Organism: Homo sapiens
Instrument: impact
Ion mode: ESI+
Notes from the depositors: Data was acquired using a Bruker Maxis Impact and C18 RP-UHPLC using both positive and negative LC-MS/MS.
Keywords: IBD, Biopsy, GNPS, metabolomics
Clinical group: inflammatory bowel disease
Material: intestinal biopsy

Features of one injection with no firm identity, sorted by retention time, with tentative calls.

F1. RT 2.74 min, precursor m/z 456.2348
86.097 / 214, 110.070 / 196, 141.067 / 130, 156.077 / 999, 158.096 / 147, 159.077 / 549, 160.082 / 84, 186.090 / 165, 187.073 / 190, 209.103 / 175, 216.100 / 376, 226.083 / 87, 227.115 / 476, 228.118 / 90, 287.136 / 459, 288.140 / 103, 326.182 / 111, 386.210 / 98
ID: By mass alone: 159.077 C6H11N2O3+, 156.077 C6H10N3O2+, 141.067 C6H9N2O2+, 86.097 C5H12N+. Possible markers: 86.097 (leucine or isoleucine immonium). No confident formula. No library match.

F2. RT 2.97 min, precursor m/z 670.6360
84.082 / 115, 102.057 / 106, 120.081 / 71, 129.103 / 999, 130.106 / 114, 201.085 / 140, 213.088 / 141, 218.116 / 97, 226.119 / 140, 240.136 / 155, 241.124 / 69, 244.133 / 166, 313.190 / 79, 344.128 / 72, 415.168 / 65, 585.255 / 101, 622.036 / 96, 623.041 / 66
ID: By mass alone: 129.103 C6H13N2O+, 120.081 C8H10N+, 84.082 C5H10N+. No confident formula. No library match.

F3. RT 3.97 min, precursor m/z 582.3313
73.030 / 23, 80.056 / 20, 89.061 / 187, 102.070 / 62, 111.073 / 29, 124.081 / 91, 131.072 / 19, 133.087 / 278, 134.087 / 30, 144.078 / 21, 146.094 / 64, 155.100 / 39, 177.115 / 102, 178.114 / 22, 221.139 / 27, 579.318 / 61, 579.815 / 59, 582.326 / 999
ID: By mass alone: 89.061 C4H9O2+. Possible markers: 89.061 (polyethylene glycol unit). No confident formula. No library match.

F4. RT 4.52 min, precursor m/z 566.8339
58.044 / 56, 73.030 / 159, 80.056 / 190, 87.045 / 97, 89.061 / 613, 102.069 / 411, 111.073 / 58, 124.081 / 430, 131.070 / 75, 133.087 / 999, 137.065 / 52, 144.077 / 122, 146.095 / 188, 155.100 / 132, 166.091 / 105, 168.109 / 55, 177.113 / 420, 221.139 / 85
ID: By mass alone: 89.061 C4H9O2+. Possible markers: 89.061 (polyethylene glycol unit). No confident formula. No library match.

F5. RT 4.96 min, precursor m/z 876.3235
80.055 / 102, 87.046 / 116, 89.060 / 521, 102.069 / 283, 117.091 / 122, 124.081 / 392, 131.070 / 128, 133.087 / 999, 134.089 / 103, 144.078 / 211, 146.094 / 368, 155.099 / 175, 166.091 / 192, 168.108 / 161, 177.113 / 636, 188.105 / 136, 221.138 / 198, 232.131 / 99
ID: By mass alone: 89.060 C4H9O2+. Possible markers: 89.060 (polyethylene glycol unit). No confident formula. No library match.

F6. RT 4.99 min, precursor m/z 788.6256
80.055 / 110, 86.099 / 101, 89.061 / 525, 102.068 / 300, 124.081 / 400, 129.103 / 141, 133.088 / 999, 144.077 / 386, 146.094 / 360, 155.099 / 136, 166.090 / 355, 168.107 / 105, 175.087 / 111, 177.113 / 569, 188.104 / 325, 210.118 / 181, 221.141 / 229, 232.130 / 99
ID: By mass alone: 129.103 C6H13N2O+, 89.061 C4H9O2+. Possible markers: 89.061 (polyethylene glycol unit). No confident formula. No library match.

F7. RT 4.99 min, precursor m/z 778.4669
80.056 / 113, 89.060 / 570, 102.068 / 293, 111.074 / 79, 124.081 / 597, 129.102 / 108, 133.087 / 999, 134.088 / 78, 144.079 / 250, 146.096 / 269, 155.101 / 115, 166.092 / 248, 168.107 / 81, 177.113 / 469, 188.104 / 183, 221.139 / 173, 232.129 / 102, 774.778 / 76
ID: By mass alone: 89.060 C4H9O2+. Possible markers: 89.060 (polyethylene glycol unit). No confident formula. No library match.

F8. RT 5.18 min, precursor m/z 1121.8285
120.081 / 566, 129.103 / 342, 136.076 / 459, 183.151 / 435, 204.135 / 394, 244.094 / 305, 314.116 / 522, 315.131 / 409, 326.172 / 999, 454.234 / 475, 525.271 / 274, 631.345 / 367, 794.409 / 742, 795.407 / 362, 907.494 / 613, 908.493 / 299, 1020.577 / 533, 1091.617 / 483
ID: By mass alone: 129.103 C6H13N2O+, 120.081 C8H10N+. Possible markers: 120.081 (phenylalanine immonium). No confident formula. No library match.

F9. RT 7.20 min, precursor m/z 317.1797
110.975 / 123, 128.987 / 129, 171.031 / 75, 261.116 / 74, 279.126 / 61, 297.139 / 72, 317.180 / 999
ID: Reads as calcium adduct ion (CaC15H32NOCl+). Estimated probability 0.59.
